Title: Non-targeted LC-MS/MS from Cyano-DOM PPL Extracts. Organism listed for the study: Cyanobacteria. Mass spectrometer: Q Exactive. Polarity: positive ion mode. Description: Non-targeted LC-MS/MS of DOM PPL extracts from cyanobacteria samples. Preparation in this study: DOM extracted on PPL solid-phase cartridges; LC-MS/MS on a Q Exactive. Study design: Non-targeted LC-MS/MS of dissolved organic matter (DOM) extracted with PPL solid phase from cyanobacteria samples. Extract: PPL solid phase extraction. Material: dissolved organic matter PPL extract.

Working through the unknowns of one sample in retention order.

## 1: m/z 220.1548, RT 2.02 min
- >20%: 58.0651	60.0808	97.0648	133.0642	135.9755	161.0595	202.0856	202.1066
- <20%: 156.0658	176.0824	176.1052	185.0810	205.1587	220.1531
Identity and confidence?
Ion formula C10H22NO4+; adduct and structure open. This scan alone may not settle the call.

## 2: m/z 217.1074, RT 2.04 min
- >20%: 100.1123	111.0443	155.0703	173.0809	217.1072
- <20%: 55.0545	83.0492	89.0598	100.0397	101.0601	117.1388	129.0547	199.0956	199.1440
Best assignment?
[M+H]+ of C10H16O5; a weak lead is Lactone G (AA-DEG), O=C1CCCCC(=O)OCCOCCO1 or something close to it.
Annotated peaks: 55.0545 = C4H7+; 83.0492 = C5H7O+; 89.0598 = C4H9O2+; 101.0601 = C5H9O2+; 111.0443 = C6H7O2+; 129.0547 = C6H9O3+ (loss of C4H8O2); 155.0703 = C8H11O3+ (loss of C2H6O2); 173.0809 = C8H13O4+ (loss of C2H4O); 199.0956 = C10H15O4+ (loss of H2O); 217.1072 = C10H17O5+ (precursor)
Structure candidates for C10H16O5 [M+H]+, most likely first: Lactone G (AA-DEG), O=C1CCCCC(=O)OCCOCCO1: 0.30; not listed: 0.70

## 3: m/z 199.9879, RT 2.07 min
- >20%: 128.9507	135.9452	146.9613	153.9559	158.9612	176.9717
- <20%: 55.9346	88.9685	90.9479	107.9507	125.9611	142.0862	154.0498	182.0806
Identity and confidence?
Likely inorganic or metal-containing ion.

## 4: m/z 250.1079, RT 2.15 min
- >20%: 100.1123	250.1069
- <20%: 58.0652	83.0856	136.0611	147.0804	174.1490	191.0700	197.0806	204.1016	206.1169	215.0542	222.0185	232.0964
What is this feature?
Best ion formula, uncertain: C13H16NO4+.

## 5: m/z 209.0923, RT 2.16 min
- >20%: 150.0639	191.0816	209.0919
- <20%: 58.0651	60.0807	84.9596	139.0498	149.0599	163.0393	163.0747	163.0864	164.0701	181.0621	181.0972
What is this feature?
Likely formula C10H12N2O3 ([M+H]+, ion C10H13N2O3+). This scan alone may not settle the call.
Annotated peaks: 58.0651 = C3H8N+; 139.0498 = C6H7N2O2+ (loss of C4H6O); 149.0599 = C9H9O2+ (loss of CH4N2O); 163.0393 = C9H7O3+ (loss of CH6N2); 163.0864 = C9H11N2O+ (loss of CH2O2); 164.0701 = C9H10NO2+ (loss of CH3NO); 181.0972 = C9H13N2O2+ (loss of CO); 191.0816 = C10H11N2O2+ (loss of H2O); 209.0919 = C10H13N2O3+ (precursor)

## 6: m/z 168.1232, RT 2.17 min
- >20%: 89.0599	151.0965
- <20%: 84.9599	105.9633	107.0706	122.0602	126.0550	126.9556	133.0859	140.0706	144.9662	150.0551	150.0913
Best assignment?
Likely Triethylene glycol, OCCOCCOCCO (C6H14O4, [M+NH4]+). Class: Organooxygen compounds.
Annotated peaks: 89.0599 = C4H9O2+ (*CCOCCO); 107.0706 = C4H11O3+ (*OCCOCCO); 133.0859 = C6H13O3+ (loss of H2O + NH3); 151.0965 = C6H15O4+ (loss of NH3)
Structure candidates for C6H14O4 [M+NH4]+, most likely first: Triethylene glycol, OCCOCCOCCO: 0.81; not listed: 0.19

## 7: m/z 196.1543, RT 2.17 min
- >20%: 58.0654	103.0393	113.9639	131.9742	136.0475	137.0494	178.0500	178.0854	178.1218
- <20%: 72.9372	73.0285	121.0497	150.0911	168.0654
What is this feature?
Likely inorganic or metal-containing ion. This scan alone may not settle the call.

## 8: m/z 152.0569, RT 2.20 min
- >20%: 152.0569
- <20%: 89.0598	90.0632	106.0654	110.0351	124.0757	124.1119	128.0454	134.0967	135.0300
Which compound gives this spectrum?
Ion formula C5H6N5O+; adduct and structure open.

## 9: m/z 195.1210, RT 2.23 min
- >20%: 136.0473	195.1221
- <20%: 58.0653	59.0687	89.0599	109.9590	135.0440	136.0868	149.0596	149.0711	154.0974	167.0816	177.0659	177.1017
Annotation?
Ion formula C11H16NO2+; adduct and structure open. What was isolated is the M+1 isotope of that ion.

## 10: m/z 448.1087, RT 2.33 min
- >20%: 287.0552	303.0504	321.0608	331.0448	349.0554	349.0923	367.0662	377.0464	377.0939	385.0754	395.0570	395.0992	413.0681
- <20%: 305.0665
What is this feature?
Likely metal adduct ion.

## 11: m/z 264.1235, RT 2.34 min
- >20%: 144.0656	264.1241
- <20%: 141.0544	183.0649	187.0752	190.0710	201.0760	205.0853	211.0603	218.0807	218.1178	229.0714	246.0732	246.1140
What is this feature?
Likely formula C14H17NO4 ([M+H]+, ion C14H18NO4+).
Annotated peaks: 141.0544 = C7H9O3+; 144.0656 = C6H10NO3+; 187.0752 = C12H11O2+ (loss of C2H7NO2); 205.0853 = C12H13O3+ (loss of C2H5NO); 218.1178 = C13H16NO2+ (loss of CH2O2); 246.1140 = C14H16NO3+ (loss of H2O); 264.1241 = C14H18NO4+ (precursor)

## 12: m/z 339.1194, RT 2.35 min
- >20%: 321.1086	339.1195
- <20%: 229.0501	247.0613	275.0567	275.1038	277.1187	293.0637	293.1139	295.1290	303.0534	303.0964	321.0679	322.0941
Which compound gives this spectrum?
Best ion formula, uncertain: C15H19N2O7+.
Annotated peaks: 229.0501 = C13H9O4+; 247.0613 = C13H11O5+ (loss of C2H8N2O2); 275.0567 = C14H11O6+ (loss of CH8N2O); 275.1038 = C14H15N2O4+ (loss of CH2O2 + H2O); 277.1187 = C14H17N2O4+ (loss of CH2O3); 293.1139 = C14H17N2O5+ (loss of CH2O2); 295.1290 = C14H19N2O5+ (loss of CO2); 303.0964 = C15H15N2O5+ (loss of 2 H2O); 321.1086 = C15H17N2O6+ (loss of H2O); 322.0941 = C15H16NO7+ (loss of NH3); 339.1195 = C15H19N2O7+ (precursor)

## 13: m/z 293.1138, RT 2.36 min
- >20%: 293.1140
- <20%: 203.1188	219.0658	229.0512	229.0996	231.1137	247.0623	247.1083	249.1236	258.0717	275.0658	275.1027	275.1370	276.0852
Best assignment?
Likely formula C14H16N2O5 ([M+H]+, ion C14H17N2O5+).
Annotated peaks: 203.1188 = C12H15N2O+ (loss of C2H2O4); 219.0658 = C12H11O4+ (loss of C2H6N2O); 229.0512 = C13H9O4+ (loss of CH8N2O); 231.1137 = C13H15N2O2+ (loss of CH2O3); 247.1083 = C13H15N2O3+ (loss of CH2O2); 249.1236 = C13H17N2O3+ (loss of CO2); 275.1027 = C14H15N2O4+ (loss of H2O); 276.0852 = C14H14NO5+ (loss of NH3); 293.1140 = C14H17N2O5+ (precursor)

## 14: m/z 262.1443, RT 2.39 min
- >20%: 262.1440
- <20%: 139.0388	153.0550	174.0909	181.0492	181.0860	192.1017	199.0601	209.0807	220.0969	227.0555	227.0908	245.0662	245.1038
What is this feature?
Best ion formula, uncertain: C15H20NO3+. The call may need more than this one scan.
Annotated peaks: 139.0388 = C7H7O3+; 153.0550 = C8H9O3+; 174.0909 = C11H12NO+ (loss of C4H8O2); 181.0860 = C10H13O3+ (loss of C5H7N); 192.1017 = C11H14NO2+ (loss of C4H6O); 220.0969 = C12H14NO3+ (loss of C3H6); 262.1440 = C15H20NO3+ (precursor)

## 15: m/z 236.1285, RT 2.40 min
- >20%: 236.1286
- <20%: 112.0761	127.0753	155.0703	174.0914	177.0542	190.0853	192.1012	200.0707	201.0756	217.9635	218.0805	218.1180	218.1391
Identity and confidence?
Best ion formula, uncertain: C13H18NO3+.
Annotated peaks: 112.0761 = C6H10NO+; 127.0753 = C7H11O2+; 155.0703 = C8H11O3+ (loss of C5H7N); 174.0914 = C11H12NO+ (loss of C2H6O2); 177.0542 = C10H9O3+ (loss of C3H9N); 190.0853 = C11H12NO2+ (loss of C2H6O); 192.1012 = C11H14NO2+ (loss of C2H4O); 218.1180 = C13H16NO2+ (loss of H2O); 236.1286 = C13H18NO3+ (precursor)
Structure candidates for C13H17NO3 [M+H]+, most likely first: CCN(C)C(C)C(=O)c1cccc(C(=O)O)c1 (in silico): 0.05; Propylone, CCCNC(C)C(=O)c1ccc2c(c1)OCO2: 0.03; CCCNC(C)C(=O)c1ccc(C(=O)O)cc1 (in silico): 0.03; not listed: 0.89

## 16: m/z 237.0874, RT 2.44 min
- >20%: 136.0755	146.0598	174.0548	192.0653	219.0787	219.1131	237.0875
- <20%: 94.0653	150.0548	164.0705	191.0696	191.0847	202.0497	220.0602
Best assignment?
Likely Formylkynurenine, NC(CC(=O)c1ccccc1NC=O)C(=O)O (C11H12N2O4, [M+H]+). Class: Organooxygen compounds.
Annotated peaks: 94.0653 = C6H8N+; 136.0755 = C8H10NO+; 146.0598 = C9H8NO+ (loss of C2H5NO3); 150.0548 = C8H8NO2+ (*C(=O)c1ccccc1NC=O); 164.0705 = C9H10NO2+ (*CC(=O)c1ccccc1NC=O); 174.0548 = C10H8NO2+ (loss of CH5NO2); 192.0653 = C10H10NO3+ (loss of CH3NO); 202.0497 = C11H8NO3+ (loss of H2O + NH3); 220.0602 = C11H10NO4+ (loss of NH3); 237.0875 = C11H13N2O4+ (precursor)
Structure candidates for C11H12N2O4 [M+H]+, most likely first: Formylkynurenine, NC(CC(=O)c1ccccc1NC=O)C(=O)O: 0.86; not listed: 0.14

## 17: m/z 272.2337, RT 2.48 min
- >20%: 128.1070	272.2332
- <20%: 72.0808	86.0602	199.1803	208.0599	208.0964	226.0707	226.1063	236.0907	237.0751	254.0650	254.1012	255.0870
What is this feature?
Small ions: 86.0602 C4H8NO+, 72.0808 C4H10N+.

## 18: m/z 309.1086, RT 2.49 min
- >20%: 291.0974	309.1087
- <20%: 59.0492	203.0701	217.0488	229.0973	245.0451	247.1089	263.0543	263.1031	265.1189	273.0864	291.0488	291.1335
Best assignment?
Likely formula C14H16N2O6 ([M+H]+, ion C14H17N2O6+).
Annotated peaks: 59.0492 = C3H7O+; 203.0701 = C12H11O3+; 217.0488 = C12H9O4+ (loss of C2H8N2O2); 229.0973 = C13H13N2O2+ (loss of CH4O4); 245.0451 = C13H9O5+ (loss of CH8N2O); 247.1089 = C13H15N2O3+ (loss of CH2O3); 263.0543 = C13H11O6+ (loss of CH6N2); 263.1031 = C13H15N2O4+ (loss of CH2O2); 265.1189 = C13H17N2O4+ (loss of CO2); 273.0864 = C14H13N2O4+ (loss of 2 H2O); 291.0974 = C14H15N2O5+ (loss of H2O); 309.1087 = C14H17N2O6+ (precursor)

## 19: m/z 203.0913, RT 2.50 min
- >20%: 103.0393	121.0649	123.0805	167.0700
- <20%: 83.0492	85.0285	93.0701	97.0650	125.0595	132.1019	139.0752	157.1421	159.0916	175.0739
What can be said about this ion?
Ion formula C9H15O5+; adduct and structure open. This scan alone may not settle the call.
Annotated peaks: 83.0492 = C5H7O+; 85.0285 = C4H5O2+; 93.0701 = C7H9+; 97.0650 = C6H9O+; 103.0393 = C4H7O3+; 121.0649 = C8H9O+ (loss of CH6O4); 123.0805 = C8H11O+ (loss of CH4O4); 125.0595 = C7H9O2+ (loss of C2H6O3); 139.0752 = C8H11O2+ (loss of CH2O2 + H2O); 167.0700 = C9H11O3+ (loss of 2 H2O)

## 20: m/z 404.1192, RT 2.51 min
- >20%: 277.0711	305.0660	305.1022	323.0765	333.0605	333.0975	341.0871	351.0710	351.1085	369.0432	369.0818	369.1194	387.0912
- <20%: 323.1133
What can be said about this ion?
Likely metal adduct ion.

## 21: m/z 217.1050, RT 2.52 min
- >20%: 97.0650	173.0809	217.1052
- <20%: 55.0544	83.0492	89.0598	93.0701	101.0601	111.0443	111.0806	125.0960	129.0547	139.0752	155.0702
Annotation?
Best ion formula, uncertain: C9H14N4NaO+. The call may need more than this one scan.

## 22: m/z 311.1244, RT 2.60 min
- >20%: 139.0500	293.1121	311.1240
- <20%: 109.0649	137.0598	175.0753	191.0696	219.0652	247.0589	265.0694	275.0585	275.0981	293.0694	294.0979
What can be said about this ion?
Best ion formula, uncertain: C14H19N2O6+.
Annotated peaks: 109.0649 = C7H9O+; 137.0598 = C8H9O2+; 139.0500 = C6H7N2O2+; 175.0753 = C11H11O2+; 191.0696 = C11H11O3+; 219.0652 = C12H11O4+ (loss of C2H8N2O2); 247.0589 = C13H11O5+ (loss of CH8N2O); 265.0694 = C13H13O6+ (loss of CH6N2); 293.1121 = C14H17N2O5+ (loss of H2O); 294.0979 = C14H16NO6+ (loss of NH3); 311.1240 = C14H19N2O6+ (precursor)

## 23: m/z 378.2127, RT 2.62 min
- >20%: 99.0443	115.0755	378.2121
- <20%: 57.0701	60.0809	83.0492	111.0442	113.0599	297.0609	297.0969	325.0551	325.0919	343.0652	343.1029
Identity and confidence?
Best ion formula, uncertain: C17H32NO8+.
Annotated peaks: 57.0701 = C4H9+; 60.0809 = C3H10N+; 83.0492 = C5H7O+; 99.0443 = C5H7O2+; 111.0442 = C6H7O2+; 113.0599 = C6H9O2+; 115.0755 = C6H11O2+; 378.2121 = C17H32NO8+ (precursor)

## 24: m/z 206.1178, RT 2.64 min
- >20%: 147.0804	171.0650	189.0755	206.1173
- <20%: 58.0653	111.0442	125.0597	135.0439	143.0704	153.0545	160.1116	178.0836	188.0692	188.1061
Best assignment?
Best ion formula, uncertain: C12H16NO2+. The call may need more than this one scan.

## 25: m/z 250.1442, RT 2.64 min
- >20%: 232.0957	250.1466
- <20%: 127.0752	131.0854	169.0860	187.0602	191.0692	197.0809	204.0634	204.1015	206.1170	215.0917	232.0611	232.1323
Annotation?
Neutral losses: H2O to 232.1323, C2H6O to 204.1015. Small ions: 131.0854 C10H11+.

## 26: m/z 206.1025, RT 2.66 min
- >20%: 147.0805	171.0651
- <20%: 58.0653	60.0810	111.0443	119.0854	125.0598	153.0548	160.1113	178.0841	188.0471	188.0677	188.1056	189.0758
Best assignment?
Likely formula C8H12O5 ([M+NH4]+, ion C8H16NO5+).
Annotated peaks: 111.0443 = C6H7O2+ (loss of C2H9NO3); 125.0598 = C7H9O2+ (loss of CH7NO3); 153.0548 = C8H9O3+ (loss of 2 H2O + NH3); 171.0651 = C8H11O4+ (loss of H2O + NH3); 189.0758 = C8H13O5+ (loss of NH3)

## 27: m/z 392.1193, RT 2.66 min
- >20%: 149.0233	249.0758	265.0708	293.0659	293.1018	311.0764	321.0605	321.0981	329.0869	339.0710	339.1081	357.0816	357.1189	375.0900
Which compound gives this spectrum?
Likely formula C15H18O11 ([M+NH4]+, ion C15H22NO11+).
Annotated peaks: 149.0233 = C8H5O3+; 249.0758 = C13H13O5+; 265.0708 = C13H13O6+; 293.0659 = C14H13O7+ (loss of CH9NO4); 311.0764 = C14H15O8+ (loss of CH7NO3); 321.0605 = C15H13O8+ (loss of H9NO3); 329.0869 = C14H17O9+ (loss of CH5NO2); 339.0710 = C15H15O9+ (loss of 2 H2O + NH3); 357.0816 = C15H17O10+ (loss of H2O + NH3)

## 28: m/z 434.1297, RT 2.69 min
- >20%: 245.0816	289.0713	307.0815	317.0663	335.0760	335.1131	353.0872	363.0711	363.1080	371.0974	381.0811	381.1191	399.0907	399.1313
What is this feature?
Likely formula C17H20O12 ([M+NH4]+, ion C17H24NO12+).
Annotated peaks: 245.0816 = C14H13O4+; 289.0713 = C15H13O6+; 307.0815 = C15H15O7+; 317.0663 = C16H13O7+; 335.0760 = C16H15O8+ (loss of CH9NO4); 353.0872 = C16H17O9+ (loss of CH7NO3); 363.0711 = C17H15O9+ (loss of H9NO3); 371.0974 = C16H19O10+ (loss of CH5NO2); 381.0811 = C17H17O10+ (loss of 2 H2O + NH3); 399.0907 = C17H19O11+ (loss of H2O + NH3)

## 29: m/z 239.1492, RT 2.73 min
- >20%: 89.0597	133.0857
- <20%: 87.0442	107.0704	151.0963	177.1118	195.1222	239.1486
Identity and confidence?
Likely pentaethylene glycol, OCCOCCOCCOCCOCCO (C10H22O6, [M+H]+). Class: Organooxygen compounds.
Annotated peaks: 89.0597 = C4H9O2+ (*CCOCCO); 133.0857 = C6H13O3+ (*CCOCCOCCO); 177.1118 = C8H17O4+ (*CCOCCOCCOCCO); 239.1486 = C10H23O6+ (precursor)
Structure candidates for C10H22O6 [M+H]+, most likely first: pentaethylene glycol, OCCOCCOCCOCCOCCO: 0.90; not listed: 0.10
